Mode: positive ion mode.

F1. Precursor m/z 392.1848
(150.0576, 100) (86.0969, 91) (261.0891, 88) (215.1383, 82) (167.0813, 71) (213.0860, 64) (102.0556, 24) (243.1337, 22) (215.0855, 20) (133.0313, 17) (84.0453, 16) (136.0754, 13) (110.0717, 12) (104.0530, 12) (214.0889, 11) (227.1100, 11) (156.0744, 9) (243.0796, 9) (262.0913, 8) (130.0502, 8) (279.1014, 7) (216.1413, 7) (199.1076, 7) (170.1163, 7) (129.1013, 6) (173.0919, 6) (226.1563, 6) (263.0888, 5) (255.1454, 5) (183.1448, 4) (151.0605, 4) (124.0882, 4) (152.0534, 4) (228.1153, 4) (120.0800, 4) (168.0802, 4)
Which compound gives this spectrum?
[M+H]+ of C16H29N3O6S; a weak lead is Ile-Met-Glu, CCC(C)C(N)C(=O)NC(CCSC)C(=O)NC(CCC(=O)O)C(=O)O or something close to it. Class: Polypeptides. Estimated probability 0.51. It comes off at 173 s.
Peak assignments: 279.1014 C10H19N2O5S+ (loss of C6H11NO); 261.0891 C10H17N2O4S+ (loss of C6H13NO2); 243.1337 C11H19N2O4+ (loss of C5H11NO2S); 243.0796 C10H15N2O3S+ (loss of C6H15NO3); 227.1100 C12H19O2S+ (loss of C4H11N3O4); 215.1383 C10H19N2O3+ (loss of C6H11NO3S); 215.0855 C9H15N2O2S+ (loss of C7H15NO4); 213.0860 C9H13N2O4+ (loss of C7H17NO2S); 199.1076 C9H15N2O3+ (loss of C7H15NO3S); 173.0919 C7H13N2O3+; 167.0813 C8H11N2O2+; 152.0534 C8H10NS+; 150.0576 C5H12NO2S+; 136.0754 C8H10NO+; 133.0313 C5H9O2S+; 130.0502 C5H8NO3+; 110.0717 C5H8N3+; 104.0530 C4H10NS+; 102.0556 C4H8NO2+; 86.0969 C5H12N+

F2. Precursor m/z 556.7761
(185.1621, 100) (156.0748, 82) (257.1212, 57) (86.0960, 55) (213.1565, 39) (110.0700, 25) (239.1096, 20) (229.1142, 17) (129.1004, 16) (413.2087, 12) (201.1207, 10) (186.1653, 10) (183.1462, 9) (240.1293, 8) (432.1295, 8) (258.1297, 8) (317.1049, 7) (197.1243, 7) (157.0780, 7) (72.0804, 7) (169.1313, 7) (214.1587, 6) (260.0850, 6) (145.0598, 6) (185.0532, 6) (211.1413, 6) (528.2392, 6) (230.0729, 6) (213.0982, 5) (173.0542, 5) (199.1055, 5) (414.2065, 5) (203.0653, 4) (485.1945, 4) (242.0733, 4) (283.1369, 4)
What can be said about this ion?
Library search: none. Formula: undetermined. Fragments with one fitting formula: 145.0598 C5H9N2O3+, 86.0960 C5H12N+, 72.0804 C4H10N+. It comes off at 202 s.

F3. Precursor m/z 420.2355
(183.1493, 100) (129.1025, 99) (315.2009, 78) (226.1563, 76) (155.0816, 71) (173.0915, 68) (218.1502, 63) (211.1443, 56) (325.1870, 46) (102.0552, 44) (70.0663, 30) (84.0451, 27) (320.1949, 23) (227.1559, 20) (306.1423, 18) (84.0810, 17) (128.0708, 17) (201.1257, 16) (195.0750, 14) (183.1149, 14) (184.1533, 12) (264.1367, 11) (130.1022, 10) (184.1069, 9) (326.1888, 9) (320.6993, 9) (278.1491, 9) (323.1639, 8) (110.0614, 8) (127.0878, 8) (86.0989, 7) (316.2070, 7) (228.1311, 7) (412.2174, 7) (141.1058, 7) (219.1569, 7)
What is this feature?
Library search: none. Formula: undetermined. Fragments with one fitting formula: 173.0915 C7H13N2O3+, 155.0816 C7H11N2O2+, 128.0708 C6H10NO2+, 102.0552 C4H8NO2+, 84.0810 C5H10N+, 84.0451 C4H6NO+. It comes off at 160 s.

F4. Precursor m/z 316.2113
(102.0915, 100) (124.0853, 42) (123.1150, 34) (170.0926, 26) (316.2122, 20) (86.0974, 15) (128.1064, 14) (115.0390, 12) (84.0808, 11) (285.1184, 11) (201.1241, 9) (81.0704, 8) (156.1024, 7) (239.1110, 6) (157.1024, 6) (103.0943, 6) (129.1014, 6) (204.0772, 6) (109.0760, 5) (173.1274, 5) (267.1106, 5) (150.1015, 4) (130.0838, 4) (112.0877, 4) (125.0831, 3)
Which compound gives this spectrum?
C16H30NO5+; most likely C16H29NO5 as [M+H]+. No structure assigned. This scan alone may not settle the call. Estimated probability 0.83. It comes off at 152 s.
Possible structures for C16H29NO5 [M+H]+ (probability): 0.09 COC(=O)CCC(=O)OCCN1C(C)(C)CC(O)CC1(C)C; 0.03 CC1(C)CC(OC(=O)CCCC(=O)O)CC(C)(C)N1CCO (in silico); 0.88 not listed
Peak assignments: 316.2122 C16H30NO5+ precursor; 156.1024 C8H14NO2+ (loss of C8H16O3); 128.1064 C7H14NO+ (loss of C9H16O4); 115.0390 C5H7O3+; 102.0915 C5H12NO+; 86.0974 C5H12N+; 84.0808 C5H10N+; 81.0704 C6H9+

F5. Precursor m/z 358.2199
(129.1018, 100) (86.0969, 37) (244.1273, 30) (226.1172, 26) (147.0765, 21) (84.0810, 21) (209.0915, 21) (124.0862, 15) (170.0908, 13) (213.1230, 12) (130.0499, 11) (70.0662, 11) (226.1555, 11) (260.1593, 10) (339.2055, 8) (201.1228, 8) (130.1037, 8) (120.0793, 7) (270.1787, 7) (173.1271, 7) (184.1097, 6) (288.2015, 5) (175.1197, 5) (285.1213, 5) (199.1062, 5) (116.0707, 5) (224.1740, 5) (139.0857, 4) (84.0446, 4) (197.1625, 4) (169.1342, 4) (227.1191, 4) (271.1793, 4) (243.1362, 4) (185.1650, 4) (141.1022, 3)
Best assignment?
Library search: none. Formula: undetermined. Fragments with one fitting formula: 147.0765 C5H11N2O3+, 130.0499 C5H8NO3+, 124.0862 C6H10N3+, 86.0969 C5H12N+, 84.0810 C5H10N+. It comes off at 177 s.

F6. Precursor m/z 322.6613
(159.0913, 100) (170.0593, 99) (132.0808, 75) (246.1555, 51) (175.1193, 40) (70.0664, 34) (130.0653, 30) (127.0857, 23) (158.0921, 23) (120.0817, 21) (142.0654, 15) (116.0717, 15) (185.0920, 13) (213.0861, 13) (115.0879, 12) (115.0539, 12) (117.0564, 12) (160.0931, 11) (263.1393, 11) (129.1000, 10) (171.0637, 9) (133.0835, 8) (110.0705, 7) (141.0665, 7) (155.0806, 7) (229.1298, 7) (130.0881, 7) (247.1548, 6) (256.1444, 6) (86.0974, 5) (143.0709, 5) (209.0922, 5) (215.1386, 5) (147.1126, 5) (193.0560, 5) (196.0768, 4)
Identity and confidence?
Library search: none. Formula: undetermined. Fragments with one fitting formula: 115.0539 C9H7+, 110.0705 C5H8N3+. It comes off at 169 s.

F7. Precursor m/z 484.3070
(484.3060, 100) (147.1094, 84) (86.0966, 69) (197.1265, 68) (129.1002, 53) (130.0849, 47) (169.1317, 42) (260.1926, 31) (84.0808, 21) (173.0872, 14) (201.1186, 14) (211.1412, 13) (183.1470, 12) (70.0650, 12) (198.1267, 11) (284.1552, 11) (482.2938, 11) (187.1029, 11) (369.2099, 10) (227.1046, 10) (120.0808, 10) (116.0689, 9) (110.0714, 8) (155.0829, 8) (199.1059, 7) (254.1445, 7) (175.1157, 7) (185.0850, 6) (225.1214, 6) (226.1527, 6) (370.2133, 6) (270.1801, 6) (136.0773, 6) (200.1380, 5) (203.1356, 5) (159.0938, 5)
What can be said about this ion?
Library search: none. Formula: undetermined. Fragments with one fitting formula: 120.0808 C8H10N+, 86.0966 C5H12N+, 84.0808 C5H10N+, 70.0650 C4H8N+. It comes off at 208 s.

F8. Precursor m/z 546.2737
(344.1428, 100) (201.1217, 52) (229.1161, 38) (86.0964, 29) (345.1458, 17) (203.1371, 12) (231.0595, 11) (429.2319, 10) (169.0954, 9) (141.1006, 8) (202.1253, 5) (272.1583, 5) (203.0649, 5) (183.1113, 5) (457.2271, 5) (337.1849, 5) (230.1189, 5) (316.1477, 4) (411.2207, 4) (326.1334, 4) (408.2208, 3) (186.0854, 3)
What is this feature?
C23H40N5O10+; most likely C23H39N5O10 as [M+H]+. No structure assigned. This scan alone may not settle the call. Estimated probability 0.72. It comes off at 185 s.
Peak assignments: 457.2271 C20H33N4O8+ (loss of C3H7NO2); 337.1849 C15H29O8+; 231.0595 C6H9N5O5+•; 229.1161 C8H15N5O3+•; 86.0964 C5H12N+

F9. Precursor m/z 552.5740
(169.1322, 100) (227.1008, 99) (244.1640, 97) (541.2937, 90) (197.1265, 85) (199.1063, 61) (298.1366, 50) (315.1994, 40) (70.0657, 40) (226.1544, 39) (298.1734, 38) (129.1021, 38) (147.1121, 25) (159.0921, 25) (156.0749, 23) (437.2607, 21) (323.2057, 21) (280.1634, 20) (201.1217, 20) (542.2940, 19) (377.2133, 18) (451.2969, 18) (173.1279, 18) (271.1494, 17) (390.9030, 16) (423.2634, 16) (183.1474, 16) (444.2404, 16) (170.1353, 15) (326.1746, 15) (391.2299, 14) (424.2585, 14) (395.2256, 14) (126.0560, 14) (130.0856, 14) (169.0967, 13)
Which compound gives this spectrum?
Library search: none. Formula: undetermined. Fragments with one fitting formula: 147.1121 C6H15N2O2+, 70.0657 C4H8N+. It comes off at 223 s.

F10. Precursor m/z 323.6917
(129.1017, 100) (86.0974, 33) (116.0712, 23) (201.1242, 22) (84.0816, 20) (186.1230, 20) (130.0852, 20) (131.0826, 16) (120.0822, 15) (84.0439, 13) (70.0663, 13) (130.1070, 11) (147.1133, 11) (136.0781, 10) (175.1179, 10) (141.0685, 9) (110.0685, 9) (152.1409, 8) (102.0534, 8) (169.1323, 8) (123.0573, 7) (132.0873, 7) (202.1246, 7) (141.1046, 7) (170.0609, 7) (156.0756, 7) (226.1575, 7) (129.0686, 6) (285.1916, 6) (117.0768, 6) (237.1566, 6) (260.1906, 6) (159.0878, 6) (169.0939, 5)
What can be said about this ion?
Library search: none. Formula: undetermined. Fragments with one fitting formula: 116.0712 C5H10NO2+, 84.0439 C4H6NO+. It comes off at 176 s.

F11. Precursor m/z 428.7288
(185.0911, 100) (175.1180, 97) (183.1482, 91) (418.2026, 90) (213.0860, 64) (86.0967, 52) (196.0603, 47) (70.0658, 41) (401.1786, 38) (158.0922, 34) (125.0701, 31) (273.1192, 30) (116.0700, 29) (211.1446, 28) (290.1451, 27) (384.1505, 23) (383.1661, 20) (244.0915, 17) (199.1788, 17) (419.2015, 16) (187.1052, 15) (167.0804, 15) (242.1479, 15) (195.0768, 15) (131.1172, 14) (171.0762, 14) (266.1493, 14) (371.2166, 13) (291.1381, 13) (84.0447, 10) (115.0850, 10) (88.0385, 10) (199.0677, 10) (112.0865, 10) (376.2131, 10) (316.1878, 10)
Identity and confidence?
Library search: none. Formula: undetermined. Fragments with one fitting formula: 171.0762 C7H11N2O3+, 158.0922 C6H12N3O2+, 116.0700 C5H10NO2+, 112.0865 C5H10N3+, 88.0385 C3H6NO2+, 86.0967 C5H12N+, 84.0447 C4H6NO+, 70.0658 C4H8N+. It comes off at 178 s.

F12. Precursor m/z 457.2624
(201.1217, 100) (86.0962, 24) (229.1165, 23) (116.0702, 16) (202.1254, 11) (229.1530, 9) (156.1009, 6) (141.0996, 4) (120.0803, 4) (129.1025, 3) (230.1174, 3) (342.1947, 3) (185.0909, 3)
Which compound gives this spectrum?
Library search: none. Formula: undetermined. Fragments with one fitting formula: 116.0702 C5H10NO2+, 86.0962 C5H12N+. It comes off at 224 s.

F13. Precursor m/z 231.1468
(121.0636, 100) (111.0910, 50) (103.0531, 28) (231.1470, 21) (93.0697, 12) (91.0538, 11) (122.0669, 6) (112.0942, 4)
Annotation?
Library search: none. Formula: undetermined. Fragments with one fitting formula: 111.0910 C6H11N2+, 93.0697 C7H9+, 91.0538 C7H7+. It comes off at 189 s.

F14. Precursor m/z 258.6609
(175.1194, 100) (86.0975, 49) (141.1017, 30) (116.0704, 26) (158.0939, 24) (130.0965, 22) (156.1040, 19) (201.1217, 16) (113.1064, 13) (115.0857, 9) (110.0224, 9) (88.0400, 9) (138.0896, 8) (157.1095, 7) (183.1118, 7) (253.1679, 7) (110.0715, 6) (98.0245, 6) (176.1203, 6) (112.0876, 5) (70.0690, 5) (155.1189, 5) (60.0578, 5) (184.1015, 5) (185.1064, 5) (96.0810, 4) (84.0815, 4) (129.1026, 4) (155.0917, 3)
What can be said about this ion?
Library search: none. Formula: undetermined. It comes off at 164 s.

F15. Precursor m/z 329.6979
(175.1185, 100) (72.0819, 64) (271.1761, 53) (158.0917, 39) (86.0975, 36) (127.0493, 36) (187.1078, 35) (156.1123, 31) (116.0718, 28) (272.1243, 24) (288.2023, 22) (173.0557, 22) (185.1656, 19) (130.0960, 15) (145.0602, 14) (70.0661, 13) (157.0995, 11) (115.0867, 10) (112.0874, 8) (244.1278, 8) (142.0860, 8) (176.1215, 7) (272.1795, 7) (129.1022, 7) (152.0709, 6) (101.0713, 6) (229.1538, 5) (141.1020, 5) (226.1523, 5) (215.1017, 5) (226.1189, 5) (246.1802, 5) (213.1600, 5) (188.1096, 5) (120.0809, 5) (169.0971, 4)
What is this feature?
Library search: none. Formula: undetermined. Fragments with one fitting formula: 127.0493 C5H7N2O2+, 115.0867 C5H11N2O+, 101.0713 C4H9N2O+. It comes off at 170 s.

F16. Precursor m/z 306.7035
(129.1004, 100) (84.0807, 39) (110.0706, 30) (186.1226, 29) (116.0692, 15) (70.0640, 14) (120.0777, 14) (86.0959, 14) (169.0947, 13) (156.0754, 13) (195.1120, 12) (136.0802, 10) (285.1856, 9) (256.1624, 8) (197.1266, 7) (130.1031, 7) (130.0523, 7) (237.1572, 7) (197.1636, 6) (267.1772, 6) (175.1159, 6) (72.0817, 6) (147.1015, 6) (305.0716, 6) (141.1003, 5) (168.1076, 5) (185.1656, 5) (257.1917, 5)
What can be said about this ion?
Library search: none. Formula: undetermined. Fragments with one fitting formula: 86.0959 C5H12N+, 84.0807 C5H10N+. It comes off at 193 s.

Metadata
Source given for the study: food metagenome
Instrument: maXis
Extract: ethanol
Material: food and beverage
Method: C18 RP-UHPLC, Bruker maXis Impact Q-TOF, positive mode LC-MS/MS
Study: Global Foodomics dataset 3500
MassIVE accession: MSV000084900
